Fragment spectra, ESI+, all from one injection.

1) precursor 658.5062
57.0699:24[C4H9+] 72.0431:4 83.0527:4 87.0416:7 89.0587:100[C4H9O2+] 96.0913:4 119.0858:4[C9H11+] 164.0842:4 186.0496:4 294.8684:11 385.2342:6 426.1396:5
Assignment: Likely formula C33H68O11 ([M+NH4]+, ion C33H72NO11+). Class: Organooxygen compounds. This scan alone may not settle the call. Confidence 0.92. tR 2.7 min.
Structure candidates for C33H68O11 [M+NH4]+, most likely first: C13-Alcohol-10-ethoxylate, CCCCCCCCCCCCCOCCOCCOCCOCCOCCOCCOCCOCCOCCOCCO, p=47%; CC(C)CCCCCCCCCCOCCOCCOCCOCCOCCOCCOCCOCCOCCOCCO, p=5%; not listed, p=48%

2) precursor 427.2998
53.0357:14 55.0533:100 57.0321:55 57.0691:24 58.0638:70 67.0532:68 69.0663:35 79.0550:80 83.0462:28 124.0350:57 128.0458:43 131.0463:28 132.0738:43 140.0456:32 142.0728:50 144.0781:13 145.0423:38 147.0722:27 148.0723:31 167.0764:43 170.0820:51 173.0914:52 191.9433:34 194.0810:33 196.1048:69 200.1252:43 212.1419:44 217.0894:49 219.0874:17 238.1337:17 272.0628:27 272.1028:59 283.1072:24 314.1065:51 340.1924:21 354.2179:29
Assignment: By mass alone: 79.0550 C6H7+, 58.0638 C3H8N+, 57.0691 C4H9+, 57.0321 C3H5O+, 55.0533 C4H7+. Formula: undetermined. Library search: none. tR 2.7 min.

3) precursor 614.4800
56.0110:8 57.0690:53[C4H9+] 58.0728:7 71.0842:9[C5H11+] 73.0266:4[C3H5O2+] 73.0635:15[C4H9O+] 77.0380:7[C6H5+] 87.0417:31 89.0584:100[C4H9O2+] 90.0580:7 105.0715:12 107.0498:4[C7H7O+] 110.0579:5 132.0754:4 151.0336:4 158.0984:9 174.1237:8 219.1655:11 222.1022:6 224.0868:7 250.0860:5 255.0893:5 343.1219:5 344.1278:6 395.2261:5 447.7616:8 558.1348:4
Assignment: Ion formula probably C31H68NO10+. Confidence 0.58. tR 2.7 min.
Structure candidates for C31H64O10 [M+NH4]+, most likely first: CCCCCCCCCCCCCOCCOCCOCCOCCOCCOCCOCCOCCOCCO, p=21%; not listed, p=79%

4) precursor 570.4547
57.0687:40[C4H9+] 58.0746:14 59.0465:20 60.0417:11 71.0602:11 71.0842:4[C5H11+] 73.0276:7[C3H5O2+] 79.0586:6 83.0611:5 85.0727:10 86.0949:11 87.0447:5[C4H7O2+] 89.0594:100[C4H9O2+] 90.0615:7 101.0570:7 119.0797:7 185.1133:8 205.0916:6 211.1158:8[C8H19O6+] 223.1192:8 224.1246:5 252.1271:4 280.0483:4 300.9876:9 432.1675:9 432.2390:4 448.1169:4 500.2866:6
Assignment: Ion formula probably C29H64NO9+. Confidence 0.58. tR 2.7 min.

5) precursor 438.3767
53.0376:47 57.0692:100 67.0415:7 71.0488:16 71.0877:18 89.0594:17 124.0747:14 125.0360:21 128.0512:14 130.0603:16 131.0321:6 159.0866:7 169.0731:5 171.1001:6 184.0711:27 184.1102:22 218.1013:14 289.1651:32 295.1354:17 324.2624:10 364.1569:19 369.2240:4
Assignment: Ion formula C23H52NO6+; adduct and structure open. This scan alone may not settle the call. tR 2.7 min.

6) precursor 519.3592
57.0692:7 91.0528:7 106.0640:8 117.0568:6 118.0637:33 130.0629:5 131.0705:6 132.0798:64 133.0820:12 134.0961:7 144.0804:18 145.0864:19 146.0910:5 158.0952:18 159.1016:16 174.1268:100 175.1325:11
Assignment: By mass alone: 144.0804 C10H10N+, 134.0961 C9H12N+, 57.0692 C4H9+. Formula: undetermined. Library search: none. tR 2.8 min.

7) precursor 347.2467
55.0527:6[C4H7+] 65.0347:4 77.0367:25[C6H5+] 91.0527:32[C7H7+] 92.0579:11 94.0630:7 106.0628:12 115.0503:24 116.0588:5 117.0568:39 118.0660:18[C8H8N+] 120.0783:5 130.0644:34[C9H8N+] 131.0765:4 132.0821:10 143.0721:20 144.0794:55[C10H10N+] 145.0855:19 157.0860:14 158.0942:100 159.0982:14 172.1080:6 174.1216:5 186.1188:4 198.1277:8[C14H16N+] 217.0858:5 219.0890:9[C15H11N2+] 231.0997:7 233.1088:6[C16H13N2+] 244.1017:4 273.1328:9 285.1351:7 287.1439:12 288.1568:5 301.1571:5 302.1653:4
Assignment: Ion formula probably C24H31N2+. Confidence 0.57. tR 2.8 min.
Structure candidates for C24H30N2 [M+H]+, most likely first: CC1=CC(C)(C)Nc2ccc(C3(C)CC(C)(C)Nc4ccccc43)cc21, p=16%; not listed, p=84%

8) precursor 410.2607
55.0534:79[C4H7+] 56.0581:11 57.0357:6 65.0375:5[C5H5+] 79.0509:5 81.0570:13 83.0859:8[C6H11+] 91.0569:6[C4H11S+] 92.0477:21[C6H6N+] 93.0562:32 107.0614:35[C6H7N2+] 108.0659:6 117.0664:5 120.0765:10 130.0701:6 131.0760:8 135.0885:7 145.0527:7 149.0148:10[C7H5N2S+] 150.0232:9 166.0639:16[C12H8N+] 167.0710:50 168.0776:38 169.0839:24 170.0884:7 173.0317:6 183.0876:22 184.0957:100 185.0985:16 192.0655:9 193.0737:10[C13H9N2+] 194.0823:32 200.0512:25[C12H10NS+] 201.0529:7 208.1092:8 210.0984:6
Assignment: Ion formula probably C25H36N3S+. Confidence 0.78. tR 2.9 min.

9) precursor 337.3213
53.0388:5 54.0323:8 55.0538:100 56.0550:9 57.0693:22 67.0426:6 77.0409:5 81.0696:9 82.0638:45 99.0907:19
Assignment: By mass alone: 99.0907 C5H11N2+, 57.0693 C4H9+, 55.0538 C4H7+, 54.0323 C3H4N+, 53.0388 C4H5+. Tentative formulas, best first: C21H41N2O+, score 0.44. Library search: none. tR 2.9 min.

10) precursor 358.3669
53.0344:9 57.0694:100[C4H9+] 58.0625:23 60.0452:13[C2H6NO+] 62.0612:4[C2H8NO+] 68.0487:16[C4H6N+] 70.0654:79[C4H8N+] 71.0662:21 74.0594:10[C3H8NO+] 77.0370:15 79.0558:7 88.0733:11 93.0649:5 106.0829:7 108.0798:15 203.0668:13 229.1016:10 234.1077:8 247.1151:7 297.3542:12 313.1565:5
Assignment: Likely formula C22H47NO2 ([M+H]+, ion C22H48NO2+). This scan alone may not settle the call. Confidence 0.84. tR 2.9 min.
Structure candidates for C22H47NO2 [M+H]+, most likely first: Stearyldiethanolamine, CCCCCCCCCCCCCCCCCCN(CCO)CCO, p=17%; CC(CCOCCNCCOCCC(C)CC(C)(C)C)CC(C)(C)C, p=3%; not listed, p=80%

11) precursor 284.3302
57.0685:13[C4H9+] 58.0645:77[C3H8N+] 60.0807:100[C3H10N+] 105.0672:7 159.0657:9 254.0819:12
Assignment: Tentatively cetrimonium, CCCCCCCCCCCCCCCC[N+](C)(C)C or a related isomer (C19H42N, [M]+). Class: Organonitrogen compounds. Confidence 0.66. tR 2.9 min.
Structure candidates for C19H42N [M]+, most likely first: cetrimonium, CCCCCCCCCCCCCCCC[N+](C)(C)C, p=66%; trimethyl(4,8,12-trimethyltridecyl)azanium, CC(C)CCCC(C)CCCC(C)CCC[N+](C)(C)C, p=4%; not listed, p=30%

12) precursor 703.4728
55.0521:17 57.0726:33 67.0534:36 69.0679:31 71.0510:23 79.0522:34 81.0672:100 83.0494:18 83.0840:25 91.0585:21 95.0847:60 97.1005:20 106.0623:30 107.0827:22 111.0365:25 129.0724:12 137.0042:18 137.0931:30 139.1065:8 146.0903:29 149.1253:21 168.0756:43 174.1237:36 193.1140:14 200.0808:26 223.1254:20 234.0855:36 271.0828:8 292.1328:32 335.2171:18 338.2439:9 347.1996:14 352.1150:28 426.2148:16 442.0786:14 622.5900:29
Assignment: By mass alone: 146.0903 C5H12N3O2+, 97.1005 C7H13+, 83.0840 C6H11+. Formula: undetermined. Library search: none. tR 2.9 min.

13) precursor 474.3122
55.0534:4[C4H7+] 57.0698:100[C4H9+] 77.0381:13[C6H5+] 91.0533:13[C7H7+] 95.0480:7 132.0925:4 147.1163:5[C11H15+] 156.0204:32 174.0322:12 215.0224:5 250.0620:11
Assignment: Ion formula probably C28H45NO3P+. Confidence 0.79. tR 3.0 min.
Structure candidates for C28H44NO3P [M+H]+, most likely first: CC(C)(C)c1ccc(OP(N)(=O)Oc2ccc(C(C)(C)C)cc2C(C)(C)C)c(C(C)(C)C)c1 (in silico), p=15%; not listed, p=85%

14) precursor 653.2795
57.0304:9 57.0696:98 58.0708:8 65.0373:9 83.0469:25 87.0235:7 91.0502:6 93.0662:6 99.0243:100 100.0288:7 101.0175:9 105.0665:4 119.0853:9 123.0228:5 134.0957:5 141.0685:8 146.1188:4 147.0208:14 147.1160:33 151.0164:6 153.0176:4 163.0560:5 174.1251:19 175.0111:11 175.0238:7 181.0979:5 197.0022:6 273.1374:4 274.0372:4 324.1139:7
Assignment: By mass alone: 119.0853 C9H11+, 57.0696 C4H9+. Formula: undetermined. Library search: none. tR 3.0 min.

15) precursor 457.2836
55.0532:20[C4H7+] 56.0579:9 57.0695:100[C4H9+] 67.0511:5 71.0475:6 77.0385:14[C6H5+] 89.0345:5 91.0549:33[C7H7+] 92.0543:4 101.0584:4 103.0535:9[C8H7+] 105.0693:16[C8H9+] 117.0692:5[C9H9+] 120.0832:6 129.0628:8 131.0860:5[C10H11+] 135.0328:12 135.0442:5 140.0691:5 141.0724:5 145.0990:9 147.1203:8 149.0151:10 153.0036:11 177.0443:8 181.0396:10 195.0564:28 196.0585:8 213.0688:5 215.0211:15 216.0218:5 233.0305:7 263.0594:5 288.1426:4 289.0892:8 289.1065:6
Assignment: Likely formula C28H41O3P ([M+H]+, ion C28H42O3P+). Confidence 0.88. tR 3.0 min.

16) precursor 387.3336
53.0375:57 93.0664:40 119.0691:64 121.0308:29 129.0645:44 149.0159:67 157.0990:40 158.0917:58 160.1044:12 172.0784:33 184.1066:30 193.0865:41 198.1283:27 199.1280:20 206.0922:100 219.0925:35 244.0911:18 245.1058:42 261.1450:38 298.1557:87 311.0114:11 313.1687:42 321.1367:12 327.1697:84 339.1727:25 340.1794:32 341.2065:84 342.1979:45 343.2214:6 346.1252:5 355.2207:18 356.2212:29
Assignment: Ion formula C23H44N2NaO+; adduct and structure open. Another ion of the same compound would help confirm this. Some main peaks are unassigned, so the spectrum may be mixed. tR 3.0 min.

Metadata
Sample origin: Antarctic bacteria
MS platform: Agilent QTOF
Medium: CGA
Title: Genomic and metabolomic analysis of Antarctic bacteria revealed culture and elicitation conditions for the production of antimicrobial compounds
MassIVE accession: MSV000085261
